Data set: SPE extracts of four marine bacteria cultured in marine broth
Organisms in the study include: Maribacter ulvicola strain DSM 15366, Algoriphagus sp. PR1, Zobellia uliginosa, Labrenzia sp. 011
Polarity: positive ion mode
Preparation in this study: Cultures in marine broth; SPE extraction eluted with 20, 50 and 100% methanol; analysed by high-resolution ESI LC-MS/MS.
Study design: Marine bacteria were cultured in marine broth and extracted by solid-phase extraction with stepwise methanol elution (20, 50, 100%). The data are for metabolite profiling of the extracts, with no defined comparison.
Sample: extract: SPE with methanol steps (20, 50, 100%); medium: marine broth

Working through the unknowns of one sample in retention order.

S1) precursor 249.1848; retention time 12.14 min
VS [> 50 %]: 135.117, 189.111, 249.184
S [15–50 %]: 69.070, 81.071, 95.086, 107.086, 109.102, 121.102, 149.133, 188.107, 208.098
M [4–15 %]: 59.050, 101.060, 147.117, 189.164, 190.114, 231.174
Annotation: The ion is C16H25O2+.
Assigned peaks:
59.050 C3H7O+ (C13H18O lost)
69.070 C5H9+ (C11H16O2 lost)
81.071 C6H9+ (C10H16O2 lost)
95.086 C7H11+ (C9H14O2 lost)
101.060 C5H9O2+ (C11H16 lost)
107.086 C8H11+ (C8H14O2 lost)
109.102 C8H13+ (C8H12O2 lost)
121.102 C9H13+ (C7H12O2 lost)
135.117 C10H15+ (C6H10O2 lost)
147.117 C11H15+ (C5H10O2 lost)
149.133 C11H17+ (C5H8O2 lost)
189.164 C14H21+ (C2H4O2 lost)
231.174 C16H23O+ (H2O lost)
249.184 precursor

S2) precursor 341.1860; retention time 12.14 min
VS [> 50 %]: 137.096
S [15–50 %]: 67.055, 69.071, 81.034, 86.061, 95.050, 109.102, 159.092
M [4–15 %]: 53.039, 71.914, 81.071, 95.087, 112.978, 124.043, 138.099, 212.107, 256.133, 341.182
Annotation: C20H25N2O3+; most likely C20H24N2O3 as [M+H]+. No structure assigned.
Assigned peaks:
53.039 C4H5+
67.055 C5H7+
69.071 C5H9+
81.034 C5H5O+
81.071 C6H9+
86.061 C4H8NO+
95.050 C6H7O+
109.102 C8H13+
137.096 C9H13O+
159.092 C10H11N2+ (C10H14O3 lost)
212.107 C14H14NO+ (C6H11NO2 lost)
256.133 C16H18NO2+ (C4H7NO lost)
341.182 precursor

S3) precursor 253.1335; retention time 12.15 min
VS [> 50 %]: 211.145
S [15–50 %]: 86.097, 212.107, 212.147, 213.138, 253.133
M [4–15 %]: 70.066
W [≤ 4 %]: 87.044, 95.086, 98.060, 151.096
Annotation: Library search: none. Formula: undetermined. By mass alone: 86.097 C5H12N+, 70.066 C4H8N+.
